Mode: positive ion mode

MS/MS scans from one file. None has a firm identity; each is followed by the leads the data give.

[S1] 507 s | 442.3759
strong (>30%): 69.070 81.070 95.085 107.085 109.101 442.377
C30H49O2+; most likely C30H48O2 as [M+H]+. No structure assigned. The selected precursor is its M+1 isotope peak.

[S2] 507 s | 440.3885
strong (>30%): 81.070 [C6H9+] 95.085 [C7H11+] 107.085 [C8H11+] 109.101 [C8H13+] 135.117 [C10H15+] 422.351 423.362 [C30H47O+ (NH3 lost)]
Ion formula probably C30H50NO+.

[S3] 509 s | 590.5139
strong (>30%): 590.514 [C37H68NO4+ (precursor)]
medium (5-30%): 572.503 [C37H66NO3+ (H2O lost)] 573.507
weak (<5%): 574.509 576.497 [C36H66NO4+ (CH2 lost)]
Ion formula probably C37H68NO4+.

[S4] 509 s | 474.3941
strong (>30%): 69.070 [C5H9+] 81.070 [C6H9+] 95.085 [C7H11+] 109.101 [C8H13+] 423.362
medium (5-30%): 59.049 [C3H7O+] 107.086 [C8H11+] 123.117 [C9H15+]
Composition C30H52NO3+; not identified further.

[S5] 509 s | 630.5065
strong (>30%): 630.507 [C37H69NNaO5+ (precursor)]
medium (5-30%): 612.496 [C37H67NNaO4+ (H2O lost)]
weak (<5%): 70.057 613.501
Ion formula probably C37H69NNaO5+.

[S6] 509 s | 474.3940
strong (>30%): 69.070 [C5H9+] 81.070 [C6H9+] 95.085 [C7H11+] 109.101 [C8H13+] 423.362
medium (5-30%): 107.086 [C8H11+]
Composition C30H52NO3+; not identified further.

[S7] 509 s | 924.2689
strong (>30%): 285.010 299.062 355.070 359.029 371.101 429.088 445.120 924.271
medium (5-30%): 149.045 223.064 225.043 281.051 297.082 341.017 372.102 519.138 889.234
Neutral losses: H2O + NH3 to 889.234. By mass alone: 149.045 C5H9O5+.

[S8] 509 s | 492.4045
strong (>30%): 59.049 [C3H7O+] 109.101 [C8H13+] 209.154 [C13H21O2+] 492.408 [C30H54NO4+ (precursor)]
Ion formula probably C30H54NO4+.

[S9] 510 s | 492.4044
strong (>30%): 158.096 [C11H12N+] 209.132 [C16H17+] 226.159 [C16H20N+]
Composition C30H54NO4+; not identified further. A better scan would help confirm this.

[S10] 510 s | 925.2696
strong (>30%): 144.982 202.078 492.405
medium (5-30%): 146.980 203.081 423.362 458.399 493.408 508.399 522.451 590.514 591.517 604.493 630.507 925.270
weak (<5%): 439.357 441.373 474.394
Likely siloxane background ion. A better scan would help confirm this.

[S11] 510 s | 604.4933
strong (>30%): 458.399 [C30H52NO2+] 459.402 522.451 [C32H60NO4+ (C5H6O lost)] 604.493 [C37H66NO5+ (precursor)]
medium (5-30%): 460.404 523.455 544.434
weak (<5%): 545.437
Composition C37H66NO5+; not identified further. A better scan would help confirm this.

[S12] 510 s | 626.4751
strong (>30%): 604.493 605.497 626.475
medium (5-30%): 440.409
Composition C37H65NNaO5+; not identified further. Another ion of the same compound would help confirm this.

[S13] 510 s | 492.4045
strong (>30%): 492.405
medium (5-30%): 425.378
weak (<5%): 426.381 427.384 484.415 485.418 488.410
Composition C30H54NO4+; not identified further. A better scan would help confirm this.

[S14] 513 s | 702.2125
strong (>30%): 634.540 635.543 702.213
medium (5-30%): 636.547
Likely siloxane background ion. A better scan would help confirm this.

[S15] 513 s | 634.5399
strong (>30%): 71.085 [C5H11+] 82.065 [C5H8N+] 94.065 [C6H8N+] 598.519 [C39H68NO3+ (2 H2O lost)]
Composition C39H72NO5+; not identified further. A better scan would help confirm this.
